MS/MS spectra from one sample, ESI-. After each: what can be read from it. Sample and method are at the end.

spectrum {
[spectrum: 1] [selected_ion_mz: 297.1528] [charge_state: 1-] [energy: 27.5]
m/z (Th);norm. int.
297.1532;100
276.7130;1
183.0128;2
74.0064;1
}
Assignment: Tentative composition C16H25O3S-. (p = 0.53). Observed at 2.0 min.
Fragment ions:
- 183.0128 C8H7O3S-
- 297.1532 C16H25O3S- precursor
Chance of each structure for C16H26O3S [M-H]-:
- 13% 4-decan-3-ylbenzenesulfonic acid, CCCCCCCC(CC)c1ccc(S(=O)(=O)O)cc1
- 87% something else

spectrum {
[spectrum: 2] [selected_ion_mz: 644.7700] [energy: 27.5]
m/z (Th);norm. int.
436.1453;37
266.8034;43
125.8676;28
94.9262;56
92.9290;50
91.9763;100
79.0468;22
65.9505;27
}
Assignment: Reads as inorganic or metal-containing ion. (p = 0.65). Observed at 1.3 min.

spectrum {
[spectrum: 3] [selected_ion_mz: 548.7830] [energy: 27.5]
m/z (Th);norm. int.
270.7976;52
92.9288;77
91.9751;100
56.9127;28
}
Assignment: Reads as inorganic or metal-containing ion. (p = 0.65). Observed at 1.3 min.

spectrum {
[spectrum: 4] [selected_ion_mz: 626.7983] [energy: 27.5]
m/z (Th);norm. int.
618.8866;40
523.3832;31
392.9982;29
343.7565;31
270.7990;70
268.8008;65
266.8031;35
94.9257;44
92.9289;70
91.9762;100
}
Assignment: Reads as inorganic or metal-containing ion. (p = 0.65) The spectrum may be mixed. Observed at 1.3 min.

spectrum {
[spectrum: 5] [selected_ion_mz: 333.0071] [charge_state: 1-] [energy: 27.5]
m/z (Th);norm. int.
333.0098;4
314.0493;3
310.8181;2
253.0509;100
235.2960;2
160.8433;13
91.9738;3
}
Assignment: Tentative composition C15H9O7S-. (p = 0.65). Observed at 1.4 min.
Fragment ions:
- 253.0509 C15H9O4- loss of SO3
- 333.0098 C15H9O7S- precursor
Chance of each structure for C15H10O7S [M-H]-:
- 22% (5-hydroxy-4-oxo-2-phenylchromen-7-yl) hydrogen sulfate, O=c1cc(-c2ccccc2)oc2cc(OS(=O)(=O)O)cc(O)c12
- 7% [3-(4-hydroxyphenyl)-4-oxochromen-7-yl] hydrogen sulfate, O=c1c(-c2ccc(O)cc2)coc2cc(OS(=O)(=O)O)ccc12
- 4% Daidzein 4'-sulfate, O=c1c(-c2ccc(OS(=O)(=O)O)cc2)coc2cc(O)ccc12
- 67% something else

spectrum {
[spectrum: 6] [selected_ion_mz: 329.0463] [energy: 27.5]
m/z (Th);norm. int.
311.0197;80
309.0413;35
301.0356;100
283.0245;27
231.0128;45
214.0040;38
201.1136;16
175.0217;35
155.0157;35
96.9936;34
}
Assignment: Mass differences fit HF to 309.0413. The spectrum may be mixed. Observed at 1.7 min.

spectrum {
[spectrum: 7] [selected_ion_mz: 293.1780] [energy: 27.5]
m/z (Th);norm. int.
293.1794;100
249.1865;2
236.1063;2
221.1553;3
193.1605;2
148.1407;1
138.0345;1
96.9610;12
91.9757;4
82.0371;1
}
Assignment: Likely formula C14H30O4S ([M-H]-, ion C14H29O4S-). (p = 0.75). Observed at 2.6 min.
Fragment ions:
- 96.9610 HO4S-
- 193.1605 C13H21O-
- 221.1553 C14H21O2- loss of H8O2S
- 293.1794 C14H29O4S- precursor
Chance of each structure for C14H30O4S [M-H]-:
- 13% Myristyl sulfate, CCCCCCCCCCCCCCOS(=O)(=O)O
- 13% sodium-tetradecyl-sulfate, CCCCC(CC)CCC(CC(C)C)OS(=O)(=O)O
- 74% something else

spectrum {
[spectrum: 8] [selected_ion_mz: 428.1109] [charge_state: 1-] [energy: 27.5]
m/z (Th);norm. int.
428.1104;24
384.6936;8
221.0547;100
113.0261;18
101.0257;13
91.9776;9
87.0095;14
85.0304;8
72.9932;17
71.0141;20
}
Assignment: By mass alone: 87.0095 C3H3O3-, 85.0304 C4H5O2-, 72.9932 C2HO3-, 71.0141 C3H3O2-. Observed at 1.5 min.

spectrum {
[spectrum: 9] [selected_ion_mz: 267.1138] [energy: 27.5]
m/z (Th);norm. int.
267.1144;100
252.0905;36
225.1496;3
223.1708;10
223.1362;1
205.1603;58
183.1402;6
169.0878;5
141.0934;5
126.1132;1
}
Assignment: Tentative composition C16H15N2O2-. Observed at 1.8 min.

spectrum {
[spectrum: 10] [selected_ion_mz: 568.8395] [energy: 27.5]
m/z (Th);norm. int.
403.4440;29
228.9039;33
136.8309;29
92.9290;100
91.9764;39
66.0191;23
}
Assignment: Reads as inorganic or metal-containing ion. (p = 0.65). Observed at 1.2 min.

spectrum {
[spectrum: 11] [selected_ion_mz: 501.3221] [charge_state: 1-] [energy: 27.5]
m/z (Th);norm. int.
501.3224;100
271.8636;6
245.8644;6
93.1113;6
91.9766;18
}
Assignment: Tentative composition C30H45O6-. Observed at 1.8 min.

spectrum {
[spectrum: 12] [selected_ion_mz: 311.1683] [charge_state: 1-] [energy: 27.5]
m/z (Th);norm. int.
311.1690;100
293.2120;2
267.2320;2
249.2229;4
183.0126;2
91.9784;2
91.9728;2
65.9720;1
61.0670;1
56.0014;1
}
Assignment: Likely formula C17H28O3S ([M-H]-, ion C17H27O3S-). Observed at 2.4 min.

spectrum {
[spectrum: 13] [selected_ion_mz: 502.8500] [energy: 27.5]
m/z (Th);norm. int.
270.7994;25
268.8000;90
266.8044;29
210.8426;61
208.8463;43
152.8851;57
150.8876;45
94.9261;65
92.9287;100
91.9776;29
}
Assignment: Reads as inorganic or metal-containing ion. (p = 0.80) The spectrum may be mixed. Observed at 1.3 min.

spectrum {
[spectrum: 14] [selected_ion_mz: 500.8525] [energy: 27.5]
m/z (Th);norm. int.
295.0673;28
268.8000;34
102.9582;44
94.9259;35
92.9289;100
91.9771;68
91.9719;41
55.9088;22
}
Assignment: Reads as inorganic or metal-containing ion. (p = 0.80). Observed at 1.2 min.

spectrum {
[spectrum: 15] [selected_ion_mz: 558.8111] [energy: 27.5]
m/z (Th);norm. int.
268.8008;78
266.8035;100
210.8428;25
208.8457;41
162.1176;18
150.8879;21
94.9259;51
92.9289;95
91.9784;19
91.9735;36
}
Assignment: Reads as inorganic or metal-containing ion. (p = 0.80). Observed at 1.3 min.

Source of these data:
Species: Mus musculus
Mass spectrometer: Thermo Q Exactive Orbitrap
Material: blood plasma
Medium: control diet
Treatment: dimethyl fumarate
This injection: diet: ctrl; sample source: Plasma; chromatography: Reversed phase; Thermo Acclaim C30 (150 x 2.1mm,3um)
Dataset: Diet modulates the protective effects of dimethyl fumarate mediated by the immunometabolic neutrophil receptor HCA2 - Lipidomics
